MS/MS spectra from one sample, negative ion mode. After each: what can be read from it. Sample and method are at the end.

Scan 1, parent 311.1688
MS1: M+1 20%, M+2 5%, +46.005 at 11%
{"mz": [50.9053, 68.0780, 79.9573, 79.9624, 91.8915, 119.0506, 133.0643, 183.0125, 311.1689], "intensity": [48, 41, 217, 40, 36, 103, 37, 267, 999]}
Likely C11-LAS, CCCCCCC(CCCC)c1ccc(S(=O)(=O)O)cc1 or a close isomer (C17H28O3S, [M-H]-). RT = 18.6 min Energy setting: 77.
Chance of each structure for C17H28O3S [M-H]-: 4-undecan-3-ylbenzenesulfonic acid, CCCCCCCCC(CC)c1ccc(S(=O)(=O)O)cc1 10%; C11-LAS, CCCCCCC(CCCC)c1ccc(S(=O)(=O)O)cc1 7%; 4-undecan-6-ylbenzenesulfonic acid, CCCCCC(CCCCC)c1ccc(S(=O)(=O)O)cc1 5%; 4-undecan-2-ylbenzenesulfonic acid, CCCCCCCCCC(C)c1ccc(S(=O)(=O)O)cc1 4%; not listed 74%
Peaks: 311.1689: C17H27O3S- (precursor); 183.0125: C8H7O3S-; 119.0506: C8H7O-

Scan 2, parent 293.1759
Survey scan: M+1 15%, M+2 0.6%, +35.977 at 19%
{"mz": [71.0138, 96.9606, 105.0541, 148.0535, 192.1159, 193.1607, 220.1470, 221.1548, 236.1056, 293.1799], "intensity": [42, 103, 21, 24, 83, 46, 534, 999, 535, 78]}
Likely CC(C)(C)C1=CC(O)(CCC(=O)O)C=C(C(C)(C)C)C1=O or a close isomer (C17H26O4, [M-H]-). Class: Prenol lipids. RT = 18.6 min Energy setting: 77.
Chance of each structure for C17H26O4 [M-H]-: CC(C)(C)C1=CC(O)(CCC(=O)O)C=C(C(C)(C)C)C1=O 44%; not listed 56%
Peaks: 236.1056: C13H16O4-•; 221.1548: C14H21O2-; 220.1470: C14H20O2-•; 193.1607: C13H21O-; 71.0138: C3H3O2-

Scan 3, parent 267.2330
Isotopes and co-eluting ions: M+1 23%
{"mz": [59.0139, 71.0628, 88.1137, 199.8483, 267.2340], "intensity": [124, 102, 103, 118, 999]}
Best ion formula, uncertain: C17H31O2-. RT = 18.6 min Energy setting: 77.

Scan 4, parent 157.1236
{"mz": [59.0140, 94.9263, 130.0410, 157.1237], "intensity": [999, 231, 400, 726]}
C9H17O2-; most likely C9H18O2 as [M-H]-. No structure assigned. The spectrum may be mixed. RT = 18.6 min Energy setting: 77.
Chance of each structure for C9H18O2 [M-H]-: Heptyl acetate, CCCCCCCOC(C)=O 32%; not listed 68%
Peaks: 157.1237: C9H17O2- (precursor); 59.0140: C2H3O2-

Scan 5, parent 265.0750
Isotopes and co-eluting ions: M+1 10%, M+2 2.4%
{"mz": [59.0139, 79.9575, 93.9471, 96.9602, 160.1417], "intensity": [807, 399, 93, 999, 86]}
C10H17O6S-; most likely C10H18O6S as [M-H]-. No structure assigned. A better scan would help confirm this. RT = 18.6 min Energy setting: 77.
Peaks: 96.9602: HO4S-; 59.0139: C2H3O2-

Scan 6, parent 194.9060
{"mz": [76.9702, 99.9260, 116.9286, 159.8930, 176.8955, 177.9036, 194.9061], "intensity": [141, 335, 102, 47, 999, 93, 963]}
Likely inorganic or metal-containing ion. RT = 18.6 min Energy setting: 77.

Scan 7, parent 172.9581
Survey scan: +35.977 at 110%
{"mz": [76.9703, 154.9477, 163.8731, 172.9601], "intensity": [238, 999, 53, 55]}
Best ion formula, uncertain: C2H5O5S2-. A better scan would help confirm this. RT = 18.6 min Energy setting: 77.
Peaks: 172.9601: C2H5O5S2- (precursor); 154.9477: C2H3O4S2-; 76.9703: CHO2S-

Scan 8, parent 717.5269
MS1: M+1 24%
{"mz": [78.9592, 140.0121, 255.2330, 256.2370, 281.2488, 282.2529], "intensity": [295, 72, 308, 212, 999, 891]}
Tentatively the lipid PE 34:1 (C39H76NO8P, [M-H]-). What was isolated is the M+1 isotope of that ion. RT = 18.6 min Energy setting: 77.

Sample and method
Organism: Escherichia coli
Mass spectrometer: Thermo Orbitrap Exploris 240
Dose: 4x MIC
Strain: clinical isolate
Time: 2 h
Material: bacterial cell pellet
Project: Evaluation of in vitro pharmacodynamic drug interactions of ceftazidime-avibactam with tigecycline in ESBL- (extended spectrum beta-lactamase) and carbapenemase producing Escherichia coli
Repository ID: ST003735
